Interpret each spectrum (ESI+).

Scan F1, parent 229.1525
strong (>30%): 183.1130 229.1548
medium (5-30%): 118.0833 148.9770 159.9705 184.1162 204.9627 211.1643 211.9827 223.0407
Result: Ion formula C11H21N2O3+; adduct and structure open. A better scan would help confirm this. RT 1.1 min.

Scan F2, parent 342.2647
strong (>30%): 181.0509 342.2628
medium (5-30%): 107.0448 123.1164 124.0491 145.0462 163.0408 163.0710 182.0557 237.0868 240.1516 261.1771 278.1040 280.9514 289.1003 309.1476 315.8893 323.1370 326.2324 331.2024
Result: Ion formula probably C19H36NO4+. The call may need more than this one scan. RT 3.7 min.

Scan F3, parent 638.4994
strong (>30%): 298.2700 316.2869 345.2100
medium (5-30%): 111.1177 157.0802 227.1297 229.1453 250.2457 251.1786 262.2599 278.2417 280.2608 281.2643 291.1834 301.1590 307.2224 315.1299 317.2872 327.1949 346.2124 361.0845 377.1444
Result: Low-mass fragments fit 111.1177 C8H15+. RT 5.1 min.

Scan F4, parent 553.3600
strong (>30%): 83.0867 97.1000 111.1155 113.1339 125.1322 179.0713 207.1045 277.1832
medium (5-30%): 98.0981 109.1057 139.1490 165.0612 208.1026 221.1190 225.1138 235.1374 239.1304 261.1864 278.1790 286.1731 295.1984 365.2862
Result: Low-mass fragments fit 139.1490 C10H19+, 125.1322 C9H17+, 111.1155 C8H15+, 97.1000 C7H13+, 83.0867 C6H11+. Ranked ion formulas (unconfirmed): C26H54N2O8P+ (81% of fragment height). RT 5.2 min.

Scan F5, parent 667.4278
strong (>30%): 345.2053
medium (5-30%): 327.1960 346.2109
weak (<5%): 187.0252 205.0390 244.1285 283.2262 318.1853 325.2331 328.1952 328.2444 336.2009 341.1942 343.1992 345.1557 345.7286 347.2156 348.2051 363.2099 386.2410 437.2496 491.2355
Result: Ion formula probably C32H68NaO8S2+. Another ion of the same compound would help confirm this. RT 5.3 min.

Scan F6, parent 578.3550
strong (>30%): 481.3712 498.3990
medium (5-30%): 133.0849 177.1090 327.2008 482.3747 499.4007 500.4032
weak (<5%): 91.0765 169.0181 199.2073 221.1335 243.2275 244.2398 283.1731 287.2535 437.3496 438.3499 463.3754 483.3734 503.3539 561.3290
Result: Mass differences fit SO3 to 498.3990. Peaks explained: 481.3712 C25H53O8+, 327.2008 C14H31O8+. Ion formula probably C25H56NO11S+. RT 5.7 min.

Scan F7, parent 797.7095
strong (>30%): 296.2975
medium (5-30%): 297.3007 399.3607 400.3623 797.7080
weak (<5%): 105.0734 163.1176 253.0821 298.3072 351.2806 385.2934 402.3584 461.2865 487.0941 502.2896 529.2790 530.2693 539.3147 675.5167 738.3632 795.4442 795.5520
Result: Ion formula probably C46H93N4O6+. Another ion of the same compound would help confirm this. RT 5.9 min.

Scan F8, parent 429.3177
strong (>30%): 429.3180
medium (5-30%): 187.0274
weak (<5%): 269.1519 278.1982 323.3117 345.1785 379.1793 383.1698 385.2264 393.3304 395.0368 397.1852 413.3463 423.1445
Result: Ion formula C22H46NaO6+; adduct and structure open. Another ion of the same compound would help confirm this. RT 5.9 min.

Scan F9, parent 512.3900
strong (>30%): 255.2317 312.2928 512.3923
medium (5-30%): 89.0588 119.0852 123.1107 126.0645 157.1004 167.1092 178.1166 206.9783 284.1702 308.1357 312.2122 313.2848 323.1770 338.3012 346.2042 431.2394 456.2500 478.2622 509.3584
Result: Ion formula probably C29H54NO6+. A better scan would help confirm this. RT 6.3 min.

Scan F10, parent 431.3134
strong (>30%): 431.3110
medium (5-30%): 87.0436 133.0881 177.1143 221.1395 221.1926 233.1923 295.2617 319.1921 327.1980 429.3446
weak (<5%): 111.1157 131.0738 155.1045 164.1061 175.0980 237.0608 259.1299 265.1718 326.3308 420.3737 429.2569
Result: Ion formula probably C27H43O4+. The call may need more than this one scan. RT 7.8 min.

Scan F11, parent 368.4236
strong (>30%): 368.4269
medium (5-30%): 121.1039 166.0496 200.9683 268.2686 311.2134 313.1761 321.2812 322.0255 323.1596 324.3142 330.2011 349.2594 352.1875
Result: Ion formula probably C25H54N+. A better scan would help confirm this. Much of the strong signal is not assigned to this ion. RT 9.9 min.

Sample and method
Source: Homo sapiens
Instrument: maXis
Study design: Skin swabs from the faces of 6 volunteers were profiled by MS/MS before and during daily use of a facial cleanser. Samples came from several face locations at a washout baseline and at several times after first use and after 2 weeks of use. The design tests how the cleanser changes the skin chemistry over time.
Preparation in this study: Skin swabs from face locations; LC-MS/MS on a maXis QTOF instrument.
Run details: time: day 14, 0 hours after use; material: facial skin swab; treatment: Colgate facial cleanser
Project: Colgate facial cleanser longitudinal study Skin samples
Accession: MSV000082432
